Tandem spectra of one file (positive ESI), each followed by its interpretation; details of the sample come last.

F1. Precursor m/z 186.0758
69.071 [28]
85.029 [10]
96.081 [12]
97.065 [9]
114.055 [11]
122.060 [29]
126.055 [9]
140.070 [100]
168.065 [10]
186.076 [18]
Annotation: Best ion formula, uncertain: C8H12NO4+. The call may need more than this one scan. Confidence 0.82. CE 27.5.
Assigned peaks: 69.071 = C5H9+ | 85.029 = C4H5O2+ | 96.081 = C6H10N+ (C2H2O4 lost) | 97.065 = C6H9O+ (C2H3NO3 lost) | 114.055 = C5H8NO2+ (C3H4O2 lost) | 122.060 = C7H8NO+ (CH2O2 + H2O lost) | 126.055 = C6H8NO2+ (C2H4O2 lost) | 140.070 = C7H10NO2+ (CH2O2 lost) | 168.065 = C8H10NO3+ (H2O lost) | 186.076 = C8H12NO4+ precursor

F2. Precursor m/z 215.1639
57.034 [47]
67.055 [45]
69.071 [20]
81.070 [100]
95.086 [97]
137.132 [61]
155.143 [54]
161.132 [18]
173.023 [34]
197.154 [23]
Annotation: Likely formula C12H22O3 ([M+H]+, ion C12H23O3+). Confidence 0.91. CE 27.5.
Assigned peaks: 57.034 = C3H5O+ | 67.055 = C5H7+ | 69.071 = C5H9+ | 81.070 = C6H9+ | 95.086 = C7H11+ | 137.132 = C10H17+ (C2H6O3 lost) | 155.143 = C10H19O+ (C2H4O2 lost) | 161.132 = C12H17+ (3 H2O lost) | 197.154 = C12H21O2+ (H2O lost)

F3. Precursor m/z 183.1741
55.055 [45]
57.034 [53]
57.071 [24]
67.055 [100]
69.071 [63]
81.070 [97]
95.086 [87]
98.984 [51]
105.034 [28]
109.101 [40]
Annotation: Likely formula C12H22O ([M+H]+, ion C12H23O+). Confidence 0.87. CE 27.5.
Assigned peaks: 55.055 = C4H7+ | 57.034 = C3H5O+ | 57.071 = C4H9+ | 67.055 = C5H7+ | 69.071 = C5H9+ | 81.070 = C6H9+ | 95.086 = C7H11+ (C5H12O lost) | 109.101 = C8H13+ (C4H10O lost)

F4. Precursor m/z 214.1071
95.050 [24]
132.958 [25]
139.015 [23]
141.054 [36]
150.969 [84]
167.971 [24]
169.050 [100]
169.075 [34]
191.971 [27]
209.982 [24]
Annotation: Composition C10H16NO4+; not identified further. Some main peaks are unassigned, so the spectrum may be mixed. CE 27.5.

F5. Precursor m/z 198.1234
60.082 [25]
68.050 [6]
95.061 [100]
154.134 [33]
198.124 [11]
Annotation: [M+H]+ of C9H15N3O2, probably Hercynine, C[N+](C)(C)C(Cc1cnc[nH]1)C(=O)[O-]. Class: Carboxylic acids and derivatives. Confidence 0.71. CE 27.5.
Assigned peaks: 60.082 = C3H10N+ protonated trimethylamine | 68.050 = C4H6N+ | 95.061 = C5H7N2+ | 154.134 = C8H16N3+ (CO2 lost) | 198.124 = C9H16N3O2+ precursor
Chance of each structure for C9H15N3O2 [M+H]+: Hercynine, C[N+](C)(C)C(Cc1cnc[nH]1)C(=O)[O-]: 71% | other: 29%

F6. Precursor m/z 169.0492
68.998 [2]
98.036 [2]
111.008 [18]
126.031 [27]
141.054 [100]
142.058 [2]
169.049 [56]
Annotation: [M+H]+ of C8H8O4, probably 2,6-Dimethoxyquinone, COC1=CC(=O)C=C(OC)C1=O. Confidence 0.72. CE 27.5.
Assigned peaks: 111.008 = C5H3O3+ (C3H6O lost) | 126.031 = C6H6O3+• | 141.054 = C7H9O3+ (CO lost) | 169.049 = C8H9O4+ precursor
Chance of each structure for C8H8O4 [M+H]+: 2,6-Dimethoxyquinone, COC1=CC(=O)C=C(OC)C1=O: 72% | 2,5-Dimethoxy-1,4-benzoquinone, COC1=CC(=O)C(OC)=CC1=O: 8% | 3,5-dimethoxycyclohexa-3,5-diene-1,2-dione, COC1=CC(=O)C(=O)C(OC)=C1: 3% | 4,5-dimethoxycyclohexa-3,5-diene-1,2-dione, COC1=CC(=O)C(=O)C=C1OC: 3% | other: 14%

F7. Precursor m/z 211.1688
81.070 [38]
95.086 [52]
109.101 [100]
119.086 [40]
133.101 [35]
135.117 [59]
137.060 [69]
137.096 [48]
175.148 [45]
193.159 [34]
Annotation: Likely formula C13H22O2 ([M+H]+, ion C13H23O2+). Confidence 0.81. CE 27.5.
Assigned peaks: 81.070 = C6H9+ | 95.086 = C7H11+ | 109.101 = C8H13+ | 133.101 = C10H13+ (C3H10O2 lost) | 135.117 = C10H15+ (C3H8O2 lost) | 137.096 = C9H13O+ (C4H10O lost) | 175.148 = C13H19+ (2 H2O lost) | 193.159 = C13H21O+ (H2O lost)

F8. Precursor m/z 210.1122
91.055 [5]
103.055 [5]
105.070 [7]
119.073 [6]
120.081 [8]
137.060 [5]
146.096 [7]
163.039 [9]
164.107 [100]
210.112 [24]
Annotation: Tentatively 2-(2-hydroxyethylamino)-3-phenylpropanoic acid, O=C(O)C(Cc1ccccc1)NCCO (C11H15NO3, [M+H]+). Class: Carboxylic acids and derivatives. Confidence 0.64. CE 27.5.
Assigned peaks: 91.055 = C7H7+ | 103.055 = C8H7+ | 105.070 = C8H9+ | 120.081 = C8H10N+ (C3H6O3 lost) | 137.060 = C8H9O2+ (C3H7NO lost) | 146.096 = C10H12N+ (CH2O2 + H2O lost) | 164.107 = C10H14NO+ (CH2O2 lost) | 210.112 = C11H16NO3+ precursor
Chance of each structure for C11H15NO3 [M+H]+: 2-(2-hydroxyethylamino)-3-phenylpropanoic acid, O=C(O)C(Cc1ccccc1)NCCO: 64% | other: 36%

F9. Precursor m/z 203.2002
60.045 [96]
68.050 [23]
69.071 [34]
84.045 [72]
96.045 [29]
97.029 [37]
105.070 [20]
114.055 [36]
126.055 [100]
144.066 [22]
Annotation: Best ion formula, uncertain: C12H27O2+. Some main peaks are unassigned, so the spectrum may be mixed. CE 27.5.

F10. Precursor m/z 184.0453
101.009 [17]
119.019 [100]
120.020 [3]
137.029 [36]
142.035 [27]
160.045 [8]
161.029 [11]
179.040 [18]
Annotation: Probably not a sample metabolite as such: magnesium adduct ion, MgC6H10NO4+. Confidence 0.63. CE 27.5.

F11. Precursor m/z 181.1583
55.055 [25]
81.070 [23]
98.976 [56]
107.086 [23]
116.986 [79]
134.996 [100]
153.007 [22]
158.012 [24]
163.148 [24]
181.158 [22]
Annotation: Composition C12H21O+; not identified further. Some main peaks are unassigned, so the spectrum may be mixed. CE 27.5.

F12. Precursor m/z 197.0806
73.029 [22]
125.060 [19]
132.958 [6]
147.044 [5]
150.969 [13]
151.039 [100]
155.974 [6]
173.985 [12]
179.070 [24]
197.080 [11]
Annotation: Tentatively beta-Hydroxypropiovanillone, COc1cc(C(=O)CCO)ccc1O (C10H12O4, [M+H]+). Class: Organooxygen compounds. Confidence 0.62. CE 27.5.
Assigned peaks: 73.029 = C3H5O2+ | 125.060 = C7H9O2+ (C3H4O2 lost) | 147.044 = C9H7O2+ (CH6O2 lost) | 151.039 = C8H7O3+ (C2H6O lost) | 179.070 = C10H11O3+ (H2O lost) | 197.080 = C10H13O4+ precursor
Chance of each structure for C10H12O4 [M+H]+: beta-Hydroxypropiovanillone, COc1cc(C(=O)CCO)ccc1O: 62% | other: 38%

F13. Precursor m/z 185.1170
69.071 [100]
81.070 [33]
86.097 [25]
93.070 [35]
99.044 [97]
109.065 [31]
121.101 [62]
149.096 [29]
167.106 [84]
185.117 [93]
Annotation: Mass differences fit H2O to 167.106, 2 H2O to 149.096, CH2O2 + H2O to 121.101. Low-mass fragments fit 121.101 C9H13+, 109.065 C7H9O+, 99.044 C5H7O2+, 93.070 C7H9+, 81.070 C6H9+, 69.071 C5H9+. No confident formula. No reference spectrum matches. CE 27.5.

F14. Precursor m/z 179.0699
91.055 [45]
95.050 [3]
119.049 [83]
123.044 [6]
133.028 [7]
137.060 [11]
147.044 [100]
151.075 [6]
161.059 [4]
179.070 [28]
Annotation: Tentatively Methyl 4-hydroxycinnamate, COC(=O)C=Cc1ccc(O)cc1 (C10H10O3, [M+H]+). Confidence 0.67. CE 27.5.
Assigned peaks: 91.055 = C7H7+ (C3H4O3 lost) | 119.049 = C8H7O+ (C2H4O2 lost) | 123.044 = C7H7O2+ (C3H4O lost) | 133.028 = C8H5O2+ (C2H6O lost) | 137.060 = C8H9O2+ (C2H2O lost) | 147.044 = C9H7O2+ (CH4O lost) | 151.075 = C9H11O2+ (CO lost) | 161.059 = C10H9O2+ (H2O lost) | 179.070 = C10H11O3+ precursor
Chance of each structure for C10H10O3 [M+H]+: Methyl 4-hydroxycinnamate, COC(=O)C=Cc1ccc(O)cc1: 67% | other: 33%

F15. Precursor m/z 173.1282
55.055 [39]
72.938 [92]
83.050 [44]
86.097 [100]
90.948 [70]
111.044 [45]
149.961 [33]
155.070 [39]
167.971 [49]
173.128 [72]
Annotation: Likely formula C8H16N2O2 ([M+H]+, ion C8H17N2O2+). Some main peaks are unassigned, so the spectrum may be mixed. CE 27.5.

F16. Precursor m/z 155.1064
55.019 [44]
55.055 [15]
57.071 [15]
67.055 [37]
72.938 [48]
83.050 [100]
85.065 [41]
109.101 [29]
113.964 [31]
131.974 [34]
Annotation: Likely formula C9H14O2 ([M+H]+, ion C9H15O2+). Confidence 0.80. CE 27.5.
Assigned peaks: 55.019 = C3H3O+ | 55.055 = C4H7+ | 57.071 = C4H9+ (C5H6O2 lost) | 67.055 = C5H7+ (C4H8O2 lost) | 83.050 = C5H7O+ (C4H8O lost) | 85.065 = C5H9O+ (C4H6O lost) | 109.101 = C8H13+ (CH2O2 lost)

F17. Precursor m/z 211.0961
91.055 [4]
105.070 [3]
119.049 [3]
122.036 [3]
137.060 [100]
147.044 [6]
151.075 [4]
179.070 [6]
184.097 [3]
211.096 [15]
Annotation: Likely formula C11H14O4 ([M+H]+, ion C11H15O4+). Class: Phenols. Confidence 0.86. CE 27.5.
Assigned peaks: 91.055 = C7H7+ | 137.060 = C8H9O2+ (C3H6O2 lost) | 147.044 = C9H7O2+ (C2H8O2 lost) | 151.075 = C9H11O2+ (C2H4O2 lost) | 179.070 = C10H11O3+ (CH4O lost) | 211.096 = C11H15O4+ precursor
Chance of each structure for C11H14O4 [M+H]+: COC(=O)CCc1ccc(O)c(OC)c1: 49% | other: 51%

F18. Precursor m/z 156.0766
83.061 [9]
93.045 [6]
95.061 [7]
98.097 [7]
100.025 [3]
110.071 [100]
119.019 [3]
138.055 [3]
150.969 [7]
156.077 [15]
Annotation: Tentatively histidine, NC(Cc1c[nH]cn1)C(=O)O (C6H9N3O2, [M+H]+). Confidence 0.65. CE 27.5.
Assigned peaks: 83.061 = C4H7N2+ (C2H3NO2 lost) | 93.045 = C5H5N2+ (CH5NO2 lost) | 95.061 = C5H7N2+ (CH3NO2 lost) | 110.071 = C5H8N3+ (CH2O2 lost) | 156.077 = C6H10N3O2+ precursor
Chance of each structure for C6H9N3O2 [M+H]+: histidine, NC(Cc1c[nH]cn1)C(=O)O: 65% | other: 35%

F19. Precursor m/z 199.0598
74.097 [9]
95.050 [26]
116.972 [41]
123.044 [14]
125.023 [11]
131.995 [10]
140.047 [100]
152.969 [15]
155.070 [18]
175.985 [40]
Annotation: Tentatively Syringic acid, COc1cc(C(=O)O)cc(OC)c1O (C9H10O5, [M+H]+). Class: Benzene and substituted derivatives. Confidence 0.58. CE 27.5.
Assigned peaks: 95.050 = C6H7O+ | 123.044 = C7H7O2+ (C2H4O3 lost) | 125.023 = C6H5O3+ (C3H6O2 lost) | 140.047 = C7H8O3+• | 155.070 = C8H11O3+ (CO2 lost)
Chance of each structure for C9H10O5 [M+H]+: Syringic acid, COc1cc(C(=O)O)cc(OC)c1O: 58% | 3-Hydroxy-4,5-dimethoxybenzoic acid, COc1cc(C(=O)O)cc(O)c1OC: 20% | other: 22%

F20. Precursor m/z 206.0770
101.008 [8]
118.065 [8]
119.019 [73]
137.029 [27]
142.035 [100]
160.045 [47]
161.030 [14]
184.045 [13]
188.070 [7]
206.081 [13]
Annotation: Probably not a sample metabolite as such: magnesium adduct ion, MgC8H12N3O2+. Confidence 0.63. CE 27.5.

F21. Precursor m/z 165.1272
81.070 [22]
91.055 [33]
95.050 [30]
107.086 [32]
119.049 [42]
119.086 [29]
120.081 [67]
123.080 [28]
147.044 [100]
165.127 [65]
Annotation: Mass differences fit C3H6 to 123.080, C2H6O to 119.086. Low-mass fragments fit 123.080 C8H11O+, 120.081 C8H10N+, 119.086 C9H11+, 107.086 C8H11+, 95.050 C6H7O+, 91.055 C7H7+, 81.070 C6H9+. Possible markers: 120.081 (phenylalanine immonium), 91.055 (benzyl or tropylium). No confident formula. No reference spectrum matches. CE 27.5.

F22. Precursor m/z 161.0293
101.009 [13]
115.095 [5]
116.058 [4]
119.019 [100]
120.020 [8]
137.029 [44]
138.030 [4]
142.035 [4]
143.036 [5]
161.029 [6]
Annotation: Probably not a sample metabolite as such: magnesium adduct ion, MgC4H9O5+. Confidence 0.83. CE 27.5.

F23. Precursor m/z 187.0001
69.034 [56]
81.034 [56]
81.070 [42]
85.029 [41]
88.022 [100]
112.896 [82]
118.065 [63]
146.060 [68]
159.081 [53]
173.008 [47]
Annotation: No confident formula. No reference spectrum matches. CE 27.5.

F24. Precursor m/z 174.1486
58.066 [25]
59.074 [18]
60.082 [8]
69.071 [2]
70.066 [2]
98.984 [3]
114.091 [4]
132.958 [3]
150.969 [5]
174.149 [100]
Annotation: Best ion formula, uncertain: C9H20NO2+. The call may need more than this one scan. Confidence 0.81. CE 27.5.
Assigned peaks: 58.066 = C3H8N+ | 60.082 = C3H10N+ | 69.071 = C5H9+ | 70.066 = C4H8N+ | 114.091 = C6H12NO+ (C3H8O lost) | 174.149 = C9H20NO2+ precursor
Chance of each structure for C9H19NO2 [M+H]+: [(1S)-1-carboxy-3-methylbutyl]-trimethylazanium, CC(C)CC(C(=O)[O-])[N+](C)(C)C: 18% | other: 82%

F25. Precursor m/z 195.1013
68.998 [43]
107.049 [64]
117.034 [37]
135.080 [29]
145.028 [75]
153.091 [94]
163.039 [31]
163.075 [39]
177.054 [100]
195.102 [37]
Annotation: Composition C11H15O3+; not identified further. Confidence 1.00. CE 27.5.
Assigned peaks: 68.998 = C3HO2+ | 107.049 = C7H7O+ (C4H8O2 lost) | 117.034 = C8H5O+ (C3H10O2 lost) | 135.080 = C9H11O+ (C2H4O2 lost) | 153.091 = C9H13O2+ (C2H2O lost) | 163.075 = C10H11O2+ (CH4O lost) | 195.102 = C11H15O3+ precursor

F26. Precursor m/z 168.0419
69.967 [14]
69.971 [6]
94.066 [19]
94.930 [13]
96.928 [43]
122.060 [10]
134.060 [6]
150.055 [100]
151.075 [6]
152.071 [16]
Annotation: No confident formula. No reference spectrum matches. CE 27.5.

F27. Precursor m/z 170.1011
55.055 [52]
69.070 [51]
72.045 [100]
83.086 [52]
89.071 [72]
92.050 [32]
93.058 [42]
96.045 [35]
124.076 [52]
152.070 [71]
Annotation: Low-mass fragments fit 89.071 C3H9N2O+, 83.086 C6H11+, 69.070 C5H9+. No confident formula. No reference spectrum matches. CE 27.5.

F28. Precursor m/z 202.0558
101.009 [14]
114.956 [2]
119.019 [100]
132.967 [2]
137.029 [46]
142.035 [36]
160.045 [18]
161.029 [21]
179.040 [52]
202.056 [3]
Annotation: Mass differences fit C2H2O to 160.045, C2H4O2 to 142.035. No confident formula. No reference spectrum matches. CE 27.5.

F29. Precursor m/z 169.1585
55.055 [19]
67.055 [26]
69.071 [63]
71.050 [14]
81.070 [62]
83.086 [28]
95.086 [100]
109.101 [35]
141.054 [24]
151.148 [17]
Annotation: Likely formula C11H20O ([M+H]+, ion C11H21O+). Confidence 0.85. CE 27.5.
Assigned peaks: 55.055 = C4H7+ | 67.055 = C5H7+ | 69.071 = C5H9+ | 71.050 = C4H7O+ (C7H14 lost) | 81.070 = C6H9+ (C5H12O lost) | 83.086 = C6H11+ (C5H10O lost) | 95.086 = C7H11+ (C4H10O lost) | 109.101 = C8H13+ (C3H8O lost) | 151.148 = C11H19+ (H2O lost)
Chance of each structure for C11H20O [M+H]+: 4,8-Dimethylnona-3,7-dien-2-ol, CC(C)=CCCC(C)=CC(C)O: 9% | 5,7-dimethylnon-5-en-2-one, CCC(C)C=C(C)CCC(C)=O: 7% | 6,8-dimethylnon-5-en-2-one, CC(=O)CCC=C(C)CC(C)C: 6% | 5-methyldec-5-en-2-one, CCCCC=C(C)CCC(C)=O: 6% | other: 72%

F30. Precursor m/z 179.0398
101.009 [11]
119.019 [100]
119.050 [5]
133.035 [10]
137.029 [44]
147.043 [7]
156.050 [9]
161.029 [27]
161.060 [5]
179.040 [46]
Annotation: Mass differences fit H2O to 161.029, C2H2O to 137.029, C2H4O2 to 119.019. No confident formula. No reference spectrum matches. CE 27.5.

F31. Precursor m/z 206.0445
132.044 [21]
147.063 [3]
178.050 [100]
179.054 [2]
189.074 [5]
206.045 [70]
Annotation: [M+H]+ of C10H7NO4, probably xanthurenic acid, O=C(O)c1cc(O)c2cccc(O)c2n1. Class: Quinolines and derivatives. Confidence 0.72. CE 27.5.
Assigned peaks: 132.044 = C8H6NO+ (C2H2O3 lost) | 178.050 = C9H8NO3+ (CO lost) | 206.045 = C10H8NO4+ precursor
Chance of each structure for C10H7NO4 [M+H]+: xanthurenic acid, O=C(O)c1cc(O)c2cccc(O)c2n1: 72% | other: 28%

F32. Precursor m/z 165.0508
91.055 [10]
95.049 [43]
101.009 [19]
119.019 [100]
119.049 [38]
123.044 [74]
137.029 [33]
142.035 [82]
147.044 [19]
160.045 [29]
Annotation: Probably not a sample metabolite as such: magnesium adduct ion, MgC6H9N2O2+. Confidence 0.69. CE 27.5.

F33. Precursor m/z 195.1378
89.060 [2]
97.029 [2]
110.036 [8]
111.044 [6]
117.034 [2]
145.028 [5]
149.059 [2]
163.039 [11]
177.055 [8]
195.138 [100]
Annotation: Composition C12H19O2+; not identified further. CE 27.5.

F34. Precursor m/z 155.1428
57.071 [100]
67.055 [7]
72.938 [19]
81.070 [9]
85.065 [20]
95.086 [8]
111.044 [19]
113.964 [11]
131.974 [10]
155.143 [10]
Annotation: Likely formula C10H18O ([M+H]+, ion C10H19O+). Confidence 0.80. CE 27.5.
Assigned peaks: 57.071 = C4H9+ (C6H10O lost) | 67.055 = C5H7+ (C5H12O lost) | 81.070 = C6H9+ (C4H10O lost) | 85.065 = C5H9O+ (C5H10 lost) | 95.086 = C7H11+ (C3H8O lost) | 155.143 = C10H19O+ precursor

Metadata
Study organism: Houttuynia cordata
MS platform: Q Exactive
Data set: Reference metabolome of Houttuynia cordata, several tissues, redundant spectra removed
